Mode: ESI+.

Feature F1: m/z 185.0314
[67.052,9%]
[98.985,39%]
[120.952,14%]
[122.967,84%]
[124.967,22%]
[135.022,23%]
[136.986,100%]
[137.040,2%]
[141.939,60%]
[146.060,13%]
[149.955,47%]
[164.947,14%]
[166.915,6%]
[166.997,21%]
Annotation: Best ion formula, uncertain: C8H6N2NaO2+. This ion alone may not settle the call. Some main peaks are unassigned, so the spectrum may be mixed. Elutes at 549 s.

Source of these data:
Source: Mus musculus
Acquired on: 6545 Q-TOF LC/MS
Material: bronchoalveolar lavage fluid
Extract: chloroform-methanol-water (1:3:1)
Latitude and longitude as deposited: 40.00 N, 83.02 W
Treatment: sham (no EV treatment)
Health: ARDS model
Dataset: Metadata upload MSV000089900 -GNPS - Untargeted metabolomics of mice BALF (treatment of ARDS with engineered EVs) (POSITIVE mode)
Tags: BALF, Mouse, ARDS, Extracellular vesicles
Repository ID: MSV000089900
